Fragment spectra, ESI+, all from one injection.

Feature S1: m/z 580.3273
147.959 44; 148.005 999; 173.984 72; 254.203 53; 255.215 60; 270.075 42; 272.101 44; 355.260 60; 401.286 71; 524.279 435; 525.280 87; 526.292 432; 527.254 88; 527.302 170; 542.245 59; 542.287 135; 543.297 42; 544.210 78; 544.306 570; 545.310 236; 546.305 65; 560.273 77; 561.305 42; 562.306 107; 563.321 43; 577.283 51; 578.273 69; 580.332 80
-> [M+Na]+ of C29H51NO7S; a weak lead is CC(CCCC(C)C1CCC2C3C(O)CC4CC(O)CCC4(C)C3CC(O)C12C)C(=O)NCCS(=O)(=O)O or something close to it. Class: Steroids and steroid derivatives. Elutes at 4.8 min.
Peaks: 148.005 C2H7NNaO3S+; 173.984 C3H5NNaO4S+; 255.215 C16H31S+; 355.260 C22H36NaO2+; 580.332 C29H51NNaO7S+ (precursor)
Possible structures for C29H51NO7S [M+Na]+ (probability): 0.10 CC(CCCC(C)C1CCC2C3C(O)CC4CC(O)CCC4(C)C3CC(O)C12C)C(=O)NCCS(=O)(=O)O; 0.05 CC(CCCC(C)C1CCC2C3C(O)CC4CC(O)CC(O)C4(C)C3CCC12C)C(=O)NCCS(=O)(=O)O; 0.85 not listed

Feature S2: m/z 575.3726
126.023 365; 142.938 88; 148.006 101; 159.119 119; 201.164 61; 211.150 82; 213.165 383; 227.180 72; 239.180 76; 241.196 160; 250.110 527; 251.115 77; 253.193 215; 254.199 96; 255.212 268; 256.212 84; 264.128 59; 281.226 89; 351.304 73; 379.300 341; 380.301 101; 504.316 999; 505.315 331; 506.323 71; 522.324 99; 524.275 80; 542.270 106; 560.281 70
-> [M+NH4]+ of C29H51NO7S; a weak lead is CC(CCCC(C)C1CCC2C3C(O)CC4CC(O)CCC4(C)C3CC(O)C12C)C(=O)NCCS(=O)(=O)O or something close to it. Class: Steroids and steroid derivatives. Elutes at 4.9 min.
Peaks: 126.023 C2H8NO3S+; 148.006 C4H6NO3S+; 201.164 C15H21+; 211.150 C16H19+; 213.165 C16H21+; 227.180 C17H23+; 239.180 C18H23+; 241.196 C18H25+; 253.193 C14H25N2O2+; 255.212 C19H27+; 256.212 C15H30NS+; 264.128 C11H22NO4S+; 504.316 C29H46NO4S+ (H9NO3 lost); 505.315 C28H45N2O4S+ (CH10O3 lost); 522.324 C29H48NO5S+ (2 H2O + NH3 lost)
Possible structures for C29H51NO7S [M+NH4]+ (probability): 0.15 CC(CCCC(C)C1CCC2C3C(O)CC4CC(O)CCC4(C)C3CC(O)C12C)C(=O)NCCS(=O)(=O)O; 0.05 CC(CCCC(C)C1C(O)CC2C3C(O)CC4CC(O)CCC4(C)C3CCC21C)C(=O)NCCS(=O)(=O)O (in silico); 0.80 not listed

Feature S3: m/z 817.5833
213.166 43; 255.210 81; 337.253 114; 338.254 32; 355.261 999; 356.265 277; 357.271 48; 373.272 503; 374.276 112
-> The ion is C48H81O10+. This scan alone may not settle the call. Elutes at 4.9 min.

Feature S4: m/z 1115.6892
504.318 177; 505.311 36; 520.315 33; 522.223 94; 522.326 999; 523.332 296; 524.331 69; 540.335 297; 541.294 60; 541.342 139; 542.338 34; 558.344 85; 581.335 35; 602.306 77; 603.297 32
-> Tentative composition C58H103N2O14S2+. Another ion of the same compound would help confirm this. Some main peaks are unassigned, so the spectrum may be mixed. Elutes at 5.0 min.

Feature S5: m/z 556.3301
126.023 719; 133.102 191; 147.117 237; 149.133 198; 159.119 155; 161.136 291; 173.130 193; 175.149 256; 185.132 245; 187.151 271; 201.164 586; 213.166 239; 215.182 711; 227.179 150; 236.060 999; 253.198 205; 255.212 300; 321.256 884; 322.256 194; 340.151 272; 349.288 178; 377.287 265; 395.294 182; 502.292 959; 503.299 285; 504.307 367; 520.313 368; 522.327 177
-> Ion C29H50NO7S+, likely [M+H]+ of C29H49NO7S; structure open. Elutes at 5.1 min.
Peaks: 126.023 C2H8NO3S+; 133.102 C10H13+; 147.117 C11H15+; 149.133 C11H17+; 161.136 C9H21S+; 175.149 C13H19+; 185.132 C14H17+; 187.151 C11H23S+; 201.164 C15H21+; 227.179 C17H23+; 236.060 C8H14NO5S+; 255.212 C19H27+; 322.256 C20H36NS+; 349.288 C26H37+; 395.294 C27H39O2+; 520.313 C29H46NO5S+ (2 H2O lost)
Possible structures for C29H49NO7S [M+H]+ (probability): 0.23 CC(C(=O)CCC(C)C1CCC2C3C(O)CC4CC(O)CCC4(C)C3CCC12C)C(=O)NCCS(=O)(=O)O (in silico); 0.77 not listed

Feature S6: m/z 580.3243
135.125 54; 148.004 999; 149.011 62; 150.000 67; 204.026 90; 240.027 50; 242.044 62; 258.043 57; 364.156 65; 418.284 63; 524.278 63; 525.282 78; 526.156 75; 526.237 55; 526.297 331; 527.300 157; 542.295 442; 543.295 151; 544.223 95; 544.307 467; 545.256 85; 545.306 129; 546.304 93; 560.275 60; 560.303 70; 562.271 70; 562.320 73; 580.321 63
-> [M+Na]+ of C29H51NO7S; a weak lead is CC(CCCC(C)C1CCC2C3C(O)CC4CC(O)CCC4(C)C3CC(O)C12C)C(=O)NCCS(=O)(=O)O or something close to it. Class: Steroids and steroid derivatives. Elutes at 5.1 min.
Peaks: 204.026 C8H7NNaO4+; 364.156 C17H27NNaO4S+; 418.284 C21H40NO7+; 562.320 C29H49NNaO6S+ (H2O lost)
Possible structures for C29H51NO7S [M+Na]+ (probability): 0.10 CC(CCCC(C)C1CCC2C3C(O)CC4CC(O)CCC4(C)C3CC(O)C12C)C(=O)NCCS(=O)(=O)O; 0.05 CC(CCCC(C)C1CCC2C3C(O)CC4CC(O)CC(O)C4(C)C3CCC12C)C(=O)NCCS(=O)(=O)O; 0.85 not listed

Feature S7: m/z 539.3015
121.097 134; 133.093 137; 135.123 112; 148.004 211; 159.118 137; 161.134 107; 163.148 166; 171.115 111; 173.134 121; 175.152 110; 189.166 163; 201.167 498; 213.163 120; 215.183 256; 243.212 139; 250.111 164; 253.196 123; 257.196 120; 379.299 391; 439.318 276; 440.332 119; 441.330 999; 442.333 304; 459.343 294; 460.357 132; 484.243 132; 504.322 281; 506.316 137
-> Tentative composition C29H47O7S+. Elutes at 5.4 min.

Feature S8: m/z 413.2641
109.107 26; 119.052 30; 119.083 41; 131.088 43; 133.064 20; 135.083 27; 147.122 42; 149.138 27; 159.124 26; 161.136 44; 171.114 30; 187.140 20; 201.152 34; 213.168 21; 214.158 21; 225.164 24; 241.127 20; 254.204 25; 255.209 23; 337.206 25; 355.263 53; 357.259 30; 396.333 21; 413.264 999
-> Ion C24H38NaO4+, likely [M+Na]+ of C24H38O4; structure open. Elutes at 5.5 min.

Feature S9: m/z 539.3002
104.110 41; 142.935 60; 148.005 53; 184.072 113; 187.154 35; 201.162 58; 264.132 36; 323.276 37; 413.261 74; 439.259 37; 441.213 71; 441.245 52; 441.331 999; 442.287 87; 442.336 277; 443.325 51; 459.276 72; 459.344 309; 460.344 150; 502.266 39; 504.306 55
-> Ion C27H48NaO7S+, likely [M+Na]+ of C27H48O7S; structure open. Elutes at 5.5 min.

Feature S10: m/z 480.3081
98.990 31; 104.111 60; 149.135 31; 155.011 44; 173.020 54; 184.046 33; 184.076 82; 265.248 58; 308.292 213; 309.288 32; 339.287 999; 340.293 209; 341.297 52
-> The ion is C23H47NO7P+. This scan alone may not settle the call. Elutes at 6.0 min.

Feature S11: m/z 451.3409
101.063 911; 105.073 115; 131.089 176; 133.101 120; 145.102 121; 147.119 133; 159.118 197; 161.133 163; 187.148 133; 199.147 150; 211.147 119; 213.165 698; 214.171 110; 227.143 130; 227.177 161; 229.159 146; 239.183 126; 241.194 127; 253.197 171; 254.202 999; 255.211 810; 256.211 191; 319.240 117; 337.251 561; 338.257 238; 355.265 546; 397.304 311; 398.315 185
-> Tentative composition C27H47O5+. Elutes at 6.0 min.

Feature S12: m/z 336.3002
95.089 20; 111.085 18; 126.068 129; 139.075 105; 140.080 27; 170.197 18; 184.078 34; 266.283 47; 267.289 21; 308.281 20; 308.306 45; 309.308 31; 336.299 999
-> Tentative composition C20H38N3O+. This scan alone may not settle the call. Elutes at 6.2 min.

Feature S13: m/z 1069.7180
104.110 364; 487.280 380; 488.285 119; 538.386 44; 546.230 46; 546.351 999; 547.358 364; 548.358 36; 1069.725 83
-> The ion is C52H108N2NaO14P2+. Some main peaks are unassigned, so the spectrum may be mixed. Elutes at 6.4 min.

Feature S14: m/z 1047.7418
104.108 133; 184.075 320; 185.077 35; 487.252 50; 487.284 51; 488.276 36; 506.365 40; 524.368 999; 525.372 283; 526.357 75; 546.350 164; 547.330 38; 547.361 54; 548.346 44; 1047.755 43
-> The ion is C52H109N2O14P2+. Some main peaks are unassigned, so the spectrum may be mixed. Elutes at 6.4 min.

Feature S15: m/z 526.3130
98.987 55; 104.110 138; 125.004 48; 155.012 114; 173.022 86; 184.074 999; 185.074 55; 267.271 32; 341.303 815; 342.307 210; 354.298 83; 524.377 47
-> A weak lead: LPS 18:0, C24H48NO9P, [M+H]+. Elutes at 6.5 min.

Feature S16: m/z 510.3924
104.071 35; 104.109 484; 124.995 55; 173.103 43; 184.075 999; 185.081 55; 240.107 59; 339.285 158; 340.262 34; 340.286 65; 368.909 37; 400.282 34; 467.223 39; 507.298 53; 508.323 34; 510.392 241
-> A weak lead: LPC O-18:0, C26H56NO6P, [M+H]+. This scan alone may not settle the call. Elutes at 6.6 min.

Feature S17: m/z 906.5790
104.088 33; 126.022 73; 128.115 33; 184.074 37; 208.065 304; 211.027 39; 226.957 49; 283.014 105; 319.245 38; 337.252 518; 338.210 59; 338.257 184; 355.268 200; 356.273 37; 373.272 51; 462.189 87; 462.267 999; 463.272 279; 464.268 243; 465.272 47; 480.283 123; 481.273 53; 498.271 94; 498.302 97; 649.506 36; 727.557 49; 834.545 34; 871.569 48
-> [M+H]+ of C50H83NO11S; best candidate, uncertain: CC(CCC(=O)OC1CCC2(C)C(C1)CC(O)C1C2CC(O)C2(C)C(C(C)CCC(=O)NCCS(=O)(=O)O)CCC12)C1CCC2C3C(O)CC4CC(O)CCC4(C)C3CC(O)C12C. Elutes at 6.6 min.
Peaks: 126.022 C2H8NO3S+; 208.065 C7H14NO4S+; 283.014 C8H11O9S+; 337.252 C24H33O+; 355.268 C21H39O2S+
Possible structures for C50H83NO11S [M+H]+ (probability): 0.65 CC(CCC(=O)OC1CCC2(C)C(C1)CC(O)C1C2CC(O)C2(C)C(C(C)CCC(=O)NCCS(=O)(=O)O)CCC12)C1CCC2C3C(O)CC4CC(O)CCC4(C)C3CC(O)C12C; 0.12 CC(CCC(=O)NCCS(=O)(=O)OC1CCC2(C)C(C1)CC(O)C1C2CC(O)C2(C)C(C(C)CCC(=O)O)CCC12)C1CCC2C3C(O)CC4CC(O)CCC4(C)C3CC(O)C12C; 0.23 not listed

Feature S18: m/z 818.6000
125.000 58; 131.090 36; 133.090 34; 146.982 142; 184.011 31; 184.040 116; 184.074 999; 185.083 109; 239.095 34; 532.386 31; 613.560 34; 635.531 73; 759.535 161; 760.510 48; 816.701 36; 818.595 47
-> Ion C48H85NO7P+, likely [M+H]+ of C48H84NO7P; structure open. Class: Glycerophospholipids. Elutes at 6.7 min.
Peaks: 125.000 C2H6O4P+; 184.040 C11H6NO2+; 184.074 C5H15NO4P+; 185.083 C9H13O4+; 759.535 C45H76O7P+ (C3H9N lost)

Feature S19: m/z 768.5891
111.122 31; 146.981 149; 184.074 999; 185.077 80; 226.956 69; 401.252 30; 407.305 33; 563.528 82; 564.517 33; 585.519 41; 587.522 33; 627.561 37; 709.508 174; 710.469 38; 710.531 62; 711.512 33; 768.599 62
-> Ion C44H83NO7P+, likely [M+H]+ of C44H82NO7P; structure open. Class: Glycerophospholipids. This scan alone may not settle the call. Elutes at 7.8 min.
Peaks: 184.074 C5H15NO4P+; 768.599 C44H83NO7P+ (precursor)

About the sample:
Source given for the study: animalia
Acquired on: maXis
Preparation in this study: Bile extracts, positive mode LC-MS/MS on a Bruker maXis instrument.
Method: positive mode LC-MS/MS, maXis
Material: bile
Dataset: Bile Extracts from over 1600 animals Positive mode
